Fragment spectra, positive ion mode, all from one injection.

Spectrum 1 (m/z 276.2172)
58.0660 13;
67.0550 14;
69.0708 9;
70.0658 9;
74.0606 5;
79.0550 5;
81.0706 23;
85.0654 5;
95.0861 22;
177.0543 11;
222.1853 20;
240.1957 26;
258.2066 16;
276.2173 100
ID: Likely formula C14H29NO4 ([M+H]+, ion C14H30NO4+). Estimated probability 0.82. Collision energy 27.5.
Peaks: 276.2173 = precursor; 258.2066 = C14H28NO3+; 240.1957 = C14H26NO2+; 222.1853 = C14H24NO+; 95.0861 = C7H11+; 85.0654 = C5H9O+; 81.0706 = C6H9+; 79.0550 = C6H7+; 74.0606 = C3H8NO+; 70.0658 = C4H8N+; 69.0708 = C5H9+; 67.0550 = C5H7+; 58.0660 = C3H8N+

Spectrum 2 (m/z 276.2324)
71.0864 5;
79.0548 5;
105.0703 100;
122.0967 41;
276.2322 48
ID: [M+H]+ of C18H29NO; best candidate, uncertain: phenylethylamide 275, CCCCCCCCCC(=O)NCCc1ccccc1. Class: Fatty Acyls. Estimated probability 0.59. Collision energy 27.5.
Possible structures for C18H29NO [M+H]+ (probability): phenylethylamide 275, CCCCCCCCCC(=O)NCCc1ccccc1: 59%; not listed: 41%
Peaks: 276.2322 = precursor; 122.0967 = C8H12N+; 105.0703 = C8H9+; 79.0548 = C6H7+; 71.0864 = C5H11+

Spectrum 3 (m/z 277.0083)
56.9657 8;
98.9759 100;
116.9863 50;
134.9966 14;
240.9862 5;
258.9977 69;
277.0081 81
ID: Probably not a sample metabolite as such: calcium adduct ion, CaC4H13O11+. Estimated probability 0.66. Collision energy 27.5.

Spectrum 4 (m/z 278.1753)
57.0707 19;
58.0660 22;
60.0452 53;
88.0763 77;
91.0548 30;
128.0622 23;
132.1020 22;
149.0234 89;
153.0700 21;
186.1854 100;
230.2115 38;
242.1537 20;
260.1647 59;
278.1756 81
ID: The ion is C16H24NO3+. Estimated probability 0.98. Collision energy 27.5.
Peaks: 278.1756 = precursor; 260.1647 = C16H22NO2+; 242.1537 = C16H20NO+; 149.0234 = C8H5O3+; 132.1020 = C6H14NO2+; 128.0622 = C10H8+•; 91.0548 = C7H7+; 88.0763 = C4H10NO+; 60.0452 = C2H6NO+; 58.0660 = C3H8N+; 57.0707 = C4H9+

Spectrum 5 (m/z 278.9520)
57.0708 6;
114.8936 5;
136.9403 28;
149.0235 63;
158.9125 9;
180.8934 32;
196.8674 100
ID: Likely inorganic or metal-containing ion. Estimated probability 0.65. Collision energy 27.5.

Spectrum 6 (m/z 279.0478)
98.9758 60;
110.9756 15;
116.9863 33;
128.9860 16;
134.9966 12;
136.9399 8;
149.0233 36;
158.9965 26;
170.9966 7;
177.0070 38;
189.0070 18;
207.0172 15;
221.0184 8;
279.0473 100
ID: Probably not a sample metabolite as such: calcium adduct ion, CaC5H16N2O7Na+. Estimated probability 0.68. Collision energy 27.5.

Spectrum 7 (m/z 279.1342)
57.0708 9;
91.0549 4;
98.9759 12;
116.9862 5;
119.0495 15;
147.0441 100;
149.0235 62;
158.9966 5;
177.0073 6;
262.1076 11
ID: Ion formula probably C14H19N2O4+. Estimated probability 0.67. Collision energy 27.5.
Possible structures for C14H18N2O4 [M+H]+ (probability): NCCCC(NC(=O)C=Cc1ccc(O)cc1)C(=O)O: 15%; NC(CCCNC(=O)C=Cc1ccc(O)cc1)C(=O)O (in silico): 8%; not listed: 77%
Peaks: 262.1076 = C14H16NO4+; 149.0235 = C8H5O3+; 147.0441 = C9H7O2+; 119.0495 = C8H7O+; 91.0549 = C7H7+; 57.0708 = C4H9+

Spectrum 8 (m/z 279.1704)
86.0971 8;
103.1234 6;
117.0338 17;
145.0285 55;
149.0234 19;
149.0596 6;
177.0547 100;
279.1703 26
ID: [M+H]+ of C15H22N2O3, probably Feruloylcadaverine, COc1cc(C=CC(=O)NCCCCCN)ccc1O. Class: Cinnamic acids and derivatives. Estimated probability 0.71. Collision energy 27.5.
Possible structures for C15H22N2O3 [M+H]+ (probability): Feruloylcadaverine, COc1cc(C=CC(=O)NCCCCCN)ccc1O: 71%; not listed: 29%
Peaks: 279.1703 = precursor; 177.0547 = C10H9O3+ feruloyl acylium; 149.0596 = C9H9O2+ (piece *C=Cc1ccc(O)c(OC)c1); 149.0234 = C8H5O3+; 145.0285 = C9H5O2+; 117.0338 = C8H5O+; 103.1234 = C5H15N2+ (piece *NCCCCCN); 86.0971 = C5H12N+ (piece *CCCCCN)

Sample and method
Species named by the depositors: Sagittaria trifolia
MS platform: Q Exactive
Data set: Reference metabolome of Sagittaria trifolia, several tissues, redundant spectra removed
